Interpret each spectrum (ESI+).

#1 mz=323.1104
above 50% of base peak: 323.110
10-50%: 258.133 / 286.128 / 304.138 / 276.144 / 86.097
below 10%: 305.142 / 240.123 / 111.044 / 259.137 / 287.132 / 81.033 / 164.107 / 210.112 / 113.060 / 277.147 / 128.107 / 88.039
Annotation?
Small ions: 88.039 C3H6NO2+, 86.097 C5H12N+. Often a marker: 86.097 (leucine or isoleucine immonium); isomers are possible. Observed at 0.7 min.

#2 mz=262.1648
above 50% of base peak: 197.129 / 86.097 [C5H12N+] / 132.102 [C6H14NO2+] / 84.044 [C4H6NO+] / 243.134
10-50%: 216.123 [C10H18NO4+] / 199.096 [C10H15O4+] / 129.066 / 181.086 [C10H13O3+] / 198.131 / 99.044 [C5H7O2+] / 209.117 [C12H17O3+] / 144.102 [C7H14NO2+] / 176.118 / 102.055 [C4H8NO2+] / 163.076 [C10H11O2+] / 217.039 / 98.096 [C6H12N+]
Identity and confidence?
Tentative composition C12H24NO5+. This scan alone may not settle the call. Observed at 0.7 min.

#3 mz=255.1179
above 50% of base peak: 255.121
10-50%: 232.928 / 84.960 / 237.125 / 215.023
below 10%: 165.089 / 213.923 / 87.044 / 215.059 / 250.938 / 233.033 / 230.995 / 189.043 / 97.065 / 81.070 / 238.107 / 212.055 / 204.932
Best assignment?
Small ions: 87.044 C4H7O2+, 81.070 C6H9+. Observed at 0.7 min.

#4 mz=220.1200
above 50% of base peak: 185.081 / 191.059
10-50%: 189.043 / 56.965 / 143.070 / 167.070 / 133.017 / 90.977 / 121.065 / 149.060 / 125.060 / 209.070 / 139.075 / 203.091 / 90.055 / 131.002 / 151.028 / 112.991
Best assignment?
C9H18NO5+; most likely C9H14O5 as [M+NH4]+. No structure assigned. Observed at 0.7 min.

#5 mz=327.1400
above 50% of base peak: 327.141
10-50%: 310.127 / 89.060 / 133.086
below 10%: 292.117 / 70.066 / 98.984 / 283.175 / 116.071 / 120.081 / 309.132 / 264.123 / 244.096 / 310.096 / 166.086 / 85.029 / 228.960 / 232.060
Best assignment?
Small ions: 120.081 C8H10N+, 116.071 C5H10NO2+, 89.060 C4H9O2+, 85.029 C4H5O2+, 70.066 C4H8N+. Often a marker: 120.081 (phenylalanine immonium), 89.060 (polyethylene glycol unit), 70.066 (proline immonium); isomers are possible. Observed at 0.7 min.

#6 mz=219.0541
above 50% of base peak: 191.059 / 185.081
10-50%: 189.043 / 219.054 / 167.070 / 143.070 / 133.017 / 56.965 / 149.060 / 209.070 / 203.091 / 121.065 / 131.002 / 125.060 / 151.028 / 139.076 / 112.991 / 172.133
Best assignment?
Probably not a sample metabolite as such: calcium adduct ion, CaC7H15O5+. This scan alone may not settle the call. Observed at 0.7 min.

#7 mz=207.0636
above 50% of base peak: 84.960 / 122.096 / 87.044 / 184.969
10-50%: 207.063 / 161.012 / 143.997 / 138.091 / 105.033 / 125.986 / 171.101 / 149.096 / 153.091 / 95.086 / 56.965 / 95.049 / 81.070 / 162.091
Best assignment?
Tentative composition C11H11O4+. This scan alone may not settle the call. Much of the strong signal is not assigned to this ion. Observed at 0.7 min.

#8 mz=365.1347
above 50% of base peak: 167.070 [C9H11O3+]
10-50%: 365.135 [precursor] / 168.074
below 10%: 90.976 / 234.135 / 57.070 / 281.149
What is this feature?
Tentative composition C20H22NaO5+. This ion alone may not settle the call. Observed at 0.7 min.

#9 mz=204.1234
above 50% of base peak: 132.102 / 187.028 / 121.065 [C8H9O+] / 125.060 [C7H9O2+] / 185.081 / 86.096 / 149.060 / 139.076 [C8H11O2+] / 123.080 / 167.070 / 85.029 [C4H5O2+] / 97.065 [C6H9O+] / 143.070 [C7H11O3+] / 109.065 [C7H9O+] / 60.045 / 81.070 [C6H9+]
10-50%: 163.940 / 151.075 [C9H11O2+]
Best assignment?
Tentative composition C9H18NO4+. Observed at 0.7 min.

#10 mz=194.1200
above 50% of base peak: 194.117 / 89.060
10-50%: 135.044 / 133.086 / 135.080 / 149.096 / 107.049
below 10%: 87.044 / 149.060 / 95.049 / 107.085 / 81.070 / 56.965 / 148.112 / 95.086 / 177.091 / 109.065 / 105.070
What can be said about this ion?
Small ions: 89.060 C4H9O2+. Often a marker: 89.060 (polyethylene glycol unit); isomers are possible. Observed at 0.7 min.

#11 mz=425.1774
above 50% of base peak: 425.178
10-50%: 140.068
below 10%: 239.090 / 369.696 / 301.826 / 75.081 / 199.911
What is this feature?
Composition C16H29N2O11+; not identified further. This ion alone may not settle the call. Observed at 0.7 min.

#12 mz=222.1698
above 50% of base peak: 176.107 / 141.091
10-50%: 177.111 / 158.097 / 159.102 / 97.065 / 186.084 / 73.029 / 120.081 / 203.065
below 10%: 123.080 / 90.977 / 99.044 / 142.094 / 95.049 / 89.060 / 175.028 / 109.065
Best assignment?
C10H24NO4+; most likely C10H20O4 as [M+NH4]+. No structure assigned. Observed at 0.7 min.

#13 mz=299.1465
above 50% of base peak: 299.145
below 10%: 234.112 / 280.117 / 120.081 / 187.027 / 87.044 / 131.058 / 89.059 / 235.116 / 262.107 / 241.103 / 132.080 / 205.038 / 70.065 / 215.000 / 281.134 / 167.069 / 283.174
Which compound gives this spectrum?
Small ions: 132.080 C9H10N+, 120.081 C8H10N+, 89.059 C4H9O2+, 87.044 C4H7O2+, 70.065 C4H8N+. Often a marker: 120.081 (phenylalanine immonium), 89.059 (polyethylene glycol unit); isomers are possible. Observed at 0.8 min.

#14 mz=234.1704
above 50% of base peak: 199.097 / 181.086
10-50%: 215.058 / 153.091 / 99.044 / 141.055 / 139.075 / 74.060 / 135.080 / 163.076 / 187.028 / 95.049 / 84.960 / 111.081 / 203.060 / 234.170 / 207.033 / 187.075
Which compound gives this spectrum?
Tentative composition C11H24NO4+. Much of the strong signal is not assigned to this ion. Observed at 0.8 min.

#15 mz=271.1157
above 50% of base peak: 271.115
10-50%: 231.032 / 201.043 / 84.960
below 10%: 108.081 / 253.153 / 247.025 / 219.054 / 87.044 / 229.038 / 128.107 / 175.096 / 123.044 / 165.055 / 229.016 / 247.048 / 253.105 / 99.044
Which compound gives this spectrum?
Losses from the precursor: H2O to 253.105. Small ions: 108.081 C7H10N+, 87.044 C4H7O2+. Observed at 0.8 min.

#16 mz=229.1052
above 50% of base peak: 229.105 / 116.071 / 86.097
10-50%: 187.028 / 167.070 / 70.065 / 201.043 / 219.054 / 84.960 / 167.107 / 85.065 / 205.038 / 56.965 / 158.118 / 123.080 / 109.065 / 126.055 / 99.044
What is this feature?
Small ions: 86.097 C5H12N+, 70.065 C4H8N+. Often a marker: 86.097 (leucine or isoleucine immonium), 70.065 (proline immonium); isomers are possible. Observed at 0.8 min.

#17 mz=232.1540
above 50% of base peak: 86.097 [C5H12N+]
10-50%: 215.058 / 186.149 [C10H20NO2+] / 85.029 [C4H5O2+] / 187.028 / 185.049 / 232.154 [precursor] / 187.075 / 84.960 / 97.065 [C6H9O+] / 215.088 / 95.049 [C6H7O+] / 140.107 [C8H14NO+] / 203.060 / 137.060 [C8H9O2+] / 113.060 [C6H9O2+]
below 10%: 205.039 / 109.065 [C7H9O+]
Annotation?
Tentative composition C11H22NO4+. Observed at 0.8 min.

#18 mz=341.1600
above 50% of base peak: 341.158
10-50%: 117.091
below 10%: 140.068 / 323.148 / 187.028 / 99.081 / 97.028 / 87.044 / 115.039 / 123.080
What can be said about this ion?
Losses from the precursor: H2O to 323.148. Ranked ion formulas (unconfirmed): C18H21N4O3+ 0.76. If right, neutral C18H20N4O3, [M+H]+. Assuming C18H21N4O3+: main product ions: 323.148 C18H19N4O2+, 117.091 C6H13O2+, 115.039 C5H7O3+, 99.081 C6H11O+, 97.028 C5H5O2+, 87.044 C4H7O2+. Observed at 0.8 min.

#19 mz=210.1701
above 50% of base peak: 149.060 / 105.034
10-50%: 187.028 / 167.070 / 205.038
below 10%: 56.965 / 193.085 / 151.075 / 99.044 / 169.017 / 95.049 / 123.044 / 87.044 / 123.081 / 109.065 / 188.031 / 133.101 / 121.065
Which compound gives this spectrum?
Tentative composition C9H24NO4+. This spectrum alone may not be enough to confirm it. Much of the strong signal is not assigned to this ion. Observed at 0.8 min.

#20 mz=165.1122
above 50% of base peak: 59.050 [C3H7O+]
10-50%: 103.075 [C5H11O2+ (*CCOCCOC)] / 89.060 [C4H9O2+]
below 10%: 105.033 / 60.053 / 104.079 / 141.979 / 133.086
What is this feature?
[M+H]+ of C7H16O4, probably Triethylene glycol monomethyl ether, COCCOCCOCCO. Observed at 0.8 min.
Chance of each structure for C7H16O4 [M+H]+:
- Triethylene glycol monomethyl ether, COCCOCCOCCO, p=0.74
- other, p=0.26

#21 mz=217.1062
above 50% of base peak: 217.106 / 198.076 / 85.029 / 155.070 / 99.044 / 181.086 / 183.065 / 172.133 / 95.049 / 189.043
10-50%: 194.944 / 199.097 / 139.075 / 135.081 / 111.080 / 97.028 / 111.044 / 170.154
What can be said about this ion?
Tentative composition C9H14N4NaO+. This scan alone may not settle the call. Observed at 0.8 min.

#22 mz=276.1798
above 50% of base peak: 112.039 [C5H6NO2+] / 165.054 / 235.169 / 123.043 [C7H7O2+]
10-50%: 229.002 / 109.065 [C7H9O+] / 252.982 / 259.115 / 74.097 [C4H12N+] / 147.044 [C9H7O2+] / 99.044 [C5H7O2+] / 223.096 / 247.014 / 137.023 [C7H5O3+] / 241.107 / 119.049 [C8H7O+] / 205.087 / 216.960
Best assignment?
Tentative composition C13H26NO5+. Observed at 0.8 min.

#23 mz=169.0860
above 50% of base peak: 141.091 [C8H13O2+] / 137.023 / 109.065 [C7H9O+] / 123.080 / 141.055 [C7H9O3+] / 95.086 [C7H11+] / 81.070 [C6H9+]
10-50%: 127.039 [C6H7O3+] / 111.044 [C6H7O2+] / 151.075 [C9H11O2+] / 169.086 [precursor] / 99.080 [C6H11O+] / 109.028 [C6H5O2+] / 125.060 [C7H9O2+] / 97.065 [C6H9O+] / 84.960 / 127.075 [C7H11O2+] / 99.044 [C5H7O2+]
What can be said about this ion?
C9H13O3+; most likely C9H12O3 as [M+H]+. No structure assigned. Observed at 0.8 min.
Chance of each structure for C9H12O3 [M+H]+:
- Epoxyoxophorone, CC1(C)CC(=O)C2OC2(C)C1=O, p=0.10
- 8-oxaspiro[4.5]decane-7,9-dione, O=C1CC2(CCCC2)CC(=O)O1, p=0.06
- other, p=0.84

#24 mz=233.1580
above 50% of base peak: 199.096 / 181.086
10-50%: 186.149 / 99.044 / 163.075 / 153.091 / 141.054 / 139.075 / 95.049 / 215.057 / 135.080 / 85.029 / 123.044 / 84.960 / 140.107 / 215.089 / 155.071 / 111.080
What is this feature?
Tentative composition C11H22NO4+. The selected precursor is its M+1 isotope peak. Observed at 0.8 min.

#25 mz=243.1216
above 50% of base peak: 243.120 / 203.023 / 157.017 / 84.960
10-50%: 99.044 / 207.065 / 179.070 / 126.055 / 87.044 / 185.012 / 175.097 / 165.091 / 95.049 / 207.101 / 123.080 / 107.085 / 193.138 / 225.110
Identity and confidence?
Losses from the precursor: H2O to 225.110, 2 H2O to 207.101. Small ions: 107.085 C8H11+, 87.044 C4H7O2+. Observed at 0.8 min.

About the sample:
Organism: Homo sapiens
Instrument: Q Exactive
Time: day 7
Extract: ethanol-water (9:1)
Material: arm skin swab
Method: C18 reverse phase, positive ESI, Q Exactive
